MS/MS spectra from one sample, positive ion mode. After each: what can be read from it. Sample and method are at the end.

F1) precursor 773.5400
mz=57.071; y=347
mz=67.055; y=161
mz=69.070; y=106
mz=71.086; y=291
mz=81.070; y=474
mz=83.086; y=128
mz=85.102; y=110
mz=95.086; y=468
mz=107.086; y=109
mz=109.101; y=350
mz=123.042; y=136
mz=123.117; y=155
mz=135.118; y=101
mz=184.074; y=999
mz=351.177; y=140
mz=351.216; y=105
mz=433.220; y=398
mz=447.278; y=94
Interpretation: By mass alone: 135.118 C10H15+, 123.117 C9H15+, 109.101 C8H13+, 107.086 C8H11+, 95.086 C7H11+, 85.102 C6H13+, 83.086 C6H11+, 81.070 C6H9+, 71.086 C5H11+, 69.070 C5H9+, 67.055 C5H7+, 57.071 C4H9+. Retention time: 7.5 min.

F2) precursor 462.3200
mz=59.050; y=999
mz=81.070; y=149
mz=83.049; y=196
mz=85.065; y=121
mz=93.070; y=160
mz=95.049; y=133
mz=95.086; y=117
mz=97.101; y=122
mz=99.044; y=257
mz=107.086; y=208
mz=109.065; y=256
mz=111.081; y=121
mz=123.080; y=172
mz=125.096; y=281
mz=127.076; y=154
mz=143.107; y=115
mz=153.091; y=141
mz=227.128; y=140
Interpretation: Formula candidates: C27H44NO5+ 0.65. Assuming C27H44NO5+: fragments: 227.128 C12H19O4+, 153.091 C9H13O2+, 143.107 C8H15O2+, 127.076 C7H11O2+, 111.081 C7H11O+, 109.065 C7H9O+, 107.086 C8H11+, 99.044 C5H7O2+, 97.101 C7H13+, 95.086 C7H11+, 95.049 C6H7O+, 93.070 C7H9+, 85.065 C5H9O+, 83.049 C5H7O+, 81.070 C6H9+, 59.050 C3H7O+. Retention time: 3.6 min.

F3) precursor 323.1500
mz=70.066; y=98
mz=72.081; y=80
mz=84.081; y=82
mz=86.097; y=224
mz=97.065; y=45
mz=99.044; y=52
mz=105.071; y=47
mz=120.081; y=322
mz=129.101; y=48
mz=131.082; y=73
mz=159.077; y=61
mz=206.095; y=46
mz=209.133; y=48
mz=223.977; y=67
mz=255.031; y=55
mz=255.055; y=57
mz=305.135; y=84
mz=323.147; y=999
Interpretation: By mass alone: 120.081 C8H10N+, 105.071 C8H9+, 86.097 C5H12N+, 84.081 C5H10N+, 72.081 C4H10N+, 70.066 C4H8N+. Often a marker: 120.081 (phenylalanine immonium), 86.097 (leucine or isoleucine immonium), 84.081 (lysine or pipecolate immonium); isomers are possible. Formula candidates: C18H19N4O2+ 0.17. Retention time: 1.4 min.

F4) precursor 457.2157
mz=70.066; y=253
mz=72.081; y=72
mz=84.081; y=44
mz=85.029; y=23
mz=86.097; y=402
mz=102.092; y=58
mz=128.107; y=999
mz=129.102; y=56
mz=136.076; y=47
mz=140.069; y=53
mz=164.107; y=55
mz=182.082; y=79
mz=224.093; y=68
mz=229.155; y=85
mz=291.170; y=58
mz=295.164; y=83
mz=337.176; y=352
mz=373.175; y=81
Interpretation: By mass alone: 86.097 C5H12N+, 72.081 C4H10N+, 70.066 C4H8N+. Often a marker: 86.097 (leucine or isoleucine immonium), 70.066 (proline immonium); isomers are possible. Formula candidates: C25H33N2O4S+ 0.15. Retention time: 2.0 min.

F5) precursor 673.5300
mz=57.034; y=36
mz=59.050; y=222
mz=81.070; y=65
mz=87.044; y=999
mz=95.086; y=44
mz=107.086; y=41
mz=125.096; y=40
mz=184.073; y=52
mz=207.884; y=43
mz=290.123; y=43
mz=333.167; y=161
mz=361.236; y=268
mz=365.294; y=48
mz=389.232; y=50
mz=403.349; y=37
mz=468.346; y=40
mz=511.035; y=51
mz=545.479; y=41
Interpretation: By mass alone: 87.044 C4H7O2+, 81.070 C6H9+, 59.050 C3H7O+. Retention time: 7.7 min.

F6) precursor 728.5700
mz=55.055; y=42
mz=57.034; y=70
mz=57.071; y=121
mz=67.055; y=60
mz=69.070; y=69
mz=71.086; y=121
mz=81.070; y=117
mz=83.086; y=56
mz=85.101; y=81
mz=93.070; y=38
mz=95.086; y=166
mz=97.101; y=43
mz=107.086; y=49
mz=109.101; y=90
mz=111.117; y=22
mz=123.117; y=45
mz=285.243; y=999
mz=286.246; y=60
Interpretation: By mass alone: 109.101 C8H13+, 95.086 C7H11+, 85.101 C6H13+, 83.086 C6H11+, 81.070 C6H9+, 71.086 C5H11+, 69.070 C5H9+, 67.055 C5H7+, 57.071 C4H9+, 57.034 C3H5O+. Formula candidates: C41H78NO9+ 0.39. Retention time: 7.0 min.

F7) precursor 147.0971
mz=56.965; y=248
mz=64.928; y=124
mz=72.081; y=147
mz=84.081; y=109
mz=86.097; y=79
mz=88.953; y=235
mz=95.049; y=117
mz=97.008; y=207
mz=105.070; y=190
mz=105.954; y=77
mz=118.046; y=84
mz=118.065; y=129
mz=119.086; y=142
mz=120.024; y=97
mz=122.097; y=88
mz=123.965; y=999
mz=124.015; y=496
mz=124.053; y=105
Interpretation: By mass alone: 86.097 C5H12N+, 84.081 C5H10N+, 72.081 C4H10N+. Retention time: 1.0 min.

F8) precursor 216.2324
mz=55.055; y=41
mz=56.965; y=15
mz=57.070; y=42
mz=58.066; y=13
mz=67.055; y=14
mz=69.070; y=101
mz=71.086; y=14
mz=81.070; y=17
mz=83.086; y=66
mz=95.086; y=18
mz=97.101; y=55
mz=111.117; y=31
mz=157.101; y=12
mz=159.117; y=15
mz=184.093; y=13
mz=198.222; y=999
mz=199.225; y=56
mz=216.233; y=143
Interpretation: Tentatively the lipid SPB 13:0;O (C13H29NO, [M+H]+). (p = 0.57). Retention time: 4.0 min.
Peak formulas, by exact mass: m/z 55.055 C4H7+ (loss of C9H23NO); m/z 57.070 C4H9+ (loss of C9H21NO); m/z 69.070 C5H9+ (loss of C8H21NO); m/z 83.086 C6H11+ (loss of C7H19NO); m/z 97.101 C7H13+ (loss of C6H17NO); m/z 198.222 C13H28N+ (loss of H2O); m/z 216.233 precursor

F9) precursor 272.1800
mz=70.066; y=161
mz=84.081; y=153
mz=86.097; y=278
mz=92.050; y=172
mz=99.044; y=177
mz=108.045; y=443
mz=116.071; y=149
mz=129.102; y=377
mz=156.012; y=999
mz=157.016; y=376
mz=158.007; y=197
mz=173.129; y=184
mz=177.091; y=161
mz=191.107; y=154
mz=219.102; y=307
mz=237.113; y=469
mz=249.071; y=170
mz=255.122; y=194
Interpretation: By mass alone: 86.097 C5H12N+, 84.081 C5H10N+, 70.066 C4H8N+. Often a marker: 86.097 (leucine or isoleucine immonium), 84.081 (lysine or pipecolate immonium), 70.066 (proline immonium); isomers are possible. Retention time: 2.0 min.

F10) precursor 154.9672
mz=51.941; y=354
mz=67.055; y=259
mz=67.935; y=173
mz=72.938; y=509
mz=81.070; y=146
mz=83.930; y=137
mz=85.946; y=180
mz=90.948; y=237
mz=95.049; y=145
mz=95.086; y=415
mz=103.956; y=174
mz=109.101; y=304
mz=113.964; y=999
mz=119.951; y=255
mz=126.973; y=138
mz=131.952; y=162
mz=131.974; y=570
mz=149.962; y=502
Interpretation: Reads as inorganic or metal-containing ion. (p = 0.80). Retention time: 9.0 min.

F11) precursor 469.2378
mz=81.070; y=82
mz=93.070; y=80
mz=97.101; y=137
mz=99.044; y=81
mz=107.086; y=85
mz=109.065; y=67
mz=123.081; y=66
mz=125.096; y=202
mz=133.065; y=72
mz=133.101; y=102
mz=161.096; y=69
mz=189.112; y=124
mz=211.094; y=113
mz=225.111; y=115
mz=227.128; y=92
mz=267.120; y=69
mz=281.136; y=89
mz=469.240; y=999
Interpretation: Tentative composition C22H38NaO9+. (p = 0.65). Retention time: 4.2 min.
Peak formulas, by exact mass: m/z 81.070 C6H9+; m/z 93.070 C7H9+; m/z 97.101 C7H13+; m/z 99.044 C5H7O2+; m/z 107.086 C8H11+; m/z 109.065 C7H9O+; m/z 133.065 C9H9O+; m/z 161.096 C11H13O+; m/z 189.112 C9H17O4+; m/z 211.094 C9H16NaO4+; m/z 225.111 C10H18NaO4+; m/z 227.128 C12H19O4+; m/z 267.120 C12H20NaO5+; m/z 281.136 C13H22NaO5+ (loss of C9H16O4); m/z 469.240 precursor

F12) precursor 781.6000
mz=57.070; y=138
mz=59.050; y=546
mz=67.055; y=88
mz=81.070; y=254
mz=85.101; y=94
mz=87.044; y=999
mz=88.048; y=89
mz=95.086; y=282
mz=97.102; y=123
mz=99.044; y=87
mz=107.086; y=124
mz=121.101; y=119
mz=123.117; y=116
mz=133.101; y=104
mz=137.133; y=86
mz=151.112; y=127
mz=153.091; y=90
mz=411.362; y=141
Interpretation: By mass alone: 137.133 C10H17+, 123.117 C9H15+, 107.086 C8H11+, 97.102 C7H13+, 95.086 C7H11+, 87.044 C4H7O2+, 85.101 C6H13+, 81.070 C6H9+, 67.055 C5H7+, 59.050 C3H7O+, 57.070 C4H9+. Retention time: 7.5 min.

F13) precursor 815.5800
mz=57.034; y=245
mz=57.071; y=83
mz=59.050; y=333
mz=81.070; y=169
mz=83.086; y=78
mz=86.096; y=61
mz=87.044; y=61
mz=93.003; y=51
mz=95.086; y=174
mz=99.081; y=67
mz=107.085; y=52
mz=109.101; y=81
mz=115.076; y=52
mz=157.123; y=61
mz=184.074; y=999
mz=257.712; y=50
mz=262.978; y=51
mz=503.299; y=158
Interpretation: By mass alone: 109.101 C8H13+, 107.085 C8H11+, 95.086 C7H11+, 87.044 C4H7O2+, 86.096 C5H12N+, 83.086 C6H11+, 81.070 C6H9+, 59.050 C3H7O+, 57.071 C4H9+, 57.034 C3H5O+. Retention time: 7.5 min.

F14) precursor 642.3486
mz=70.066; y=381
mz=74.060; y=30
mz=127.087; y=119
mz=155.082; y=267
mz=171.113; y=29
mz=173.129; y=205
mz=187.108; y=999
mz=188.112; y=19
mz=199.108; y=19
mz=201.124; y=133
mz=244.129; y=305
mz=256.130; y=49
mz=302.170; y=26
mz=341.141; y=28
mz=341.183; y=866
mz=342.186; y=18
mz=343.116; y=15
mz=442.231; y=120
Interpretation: Likely formula C28H47N7O10 ([M+H]+, ion C28H48N7O10+). Class: Polypeptides. (p = 0.89). Retention time: 1.5 min.
Peak formulas, by exact mass: m/z 70.066 C4H8N+; m/z 127.087 C6H11N2O+; m/z 155.082 C7H11N2O2+; m/z 173.129 C8H17N2O2+; m/z 187.108 C8H15N2O3+; m/z 201.124 C9H17N2O3+; m/z 442.231 C19H32N5O7+
Ranked candidates for C28H47N7O10 [M+H]+: CC(NC(=O)C1CCCN1C(=O)CNC(=O)C1CCCN1C(=O)C(NC(=O)C(NC(=O)C(N)C(C)O)C(C)C)C(C)O)C(=O)O (in silico), p=0.14; none of these, p=0.86

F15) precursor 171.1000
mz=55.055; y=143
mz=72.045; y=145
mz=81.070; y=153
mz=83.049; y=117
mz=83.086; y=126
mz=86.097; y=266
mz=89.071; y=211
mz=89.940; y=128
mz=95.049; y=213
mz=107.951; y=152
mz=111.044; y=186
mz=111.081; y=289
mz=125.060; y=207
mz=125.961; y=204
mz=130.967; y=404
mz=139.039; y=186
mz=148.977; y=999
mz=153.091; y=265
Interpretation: By mass alone: 83.086 C6H11+, 81.070 C6H9+. Retention time: 0.5 min.

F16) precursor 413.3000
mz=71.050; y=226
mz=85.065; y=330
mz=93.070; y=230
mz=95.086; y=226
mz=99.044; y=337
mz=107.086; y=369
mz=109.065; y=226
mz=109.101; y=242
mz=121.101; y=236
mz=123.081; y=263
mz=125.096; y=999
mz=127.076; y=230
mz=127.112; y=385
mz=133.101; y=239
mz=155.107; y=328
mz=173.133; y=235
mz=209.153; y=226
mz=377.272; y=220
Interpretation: By mass alone: 173.133 C13H17+, 109.101 C8H13+, 107.086 C8H11+, 95.086 C7H11+, 93.070 C7H9+. Formula candidates: C22H41N2O5+ 0.40; C25H42NaO3+ 0.15. Retention time: 3.0 min.

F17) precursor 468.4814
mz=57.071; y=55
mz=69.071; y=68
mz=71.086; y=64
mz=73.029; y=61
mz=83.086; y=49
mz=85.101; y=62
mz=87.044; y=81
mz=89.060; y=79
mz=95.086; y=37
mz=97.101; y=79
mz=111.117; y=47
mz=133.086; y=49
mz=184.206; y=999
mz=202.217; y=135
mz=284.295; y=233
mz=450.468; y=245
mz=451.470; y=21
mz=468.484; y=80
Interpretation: By mass alone: 97.101 C7H13+, 89.060 C4H9O2+, 87.044 C4H7O2+, 85.101 C6H13+, 73.029 C3H5O2+, 71.086 C5H11+, 69.071 C5H9+, 57.071 C4H9+. Retention time: 7.1 min.

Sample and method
Organism or sample type: Homo sapiens
Instrument: Q Exactive
Method: C18 positive ESI, Q Exactive
Clinical group: healthy
Extract: ethanol-water (9:1)
Material: vagina
Study: Amerindians UrbanizationGradient
Repository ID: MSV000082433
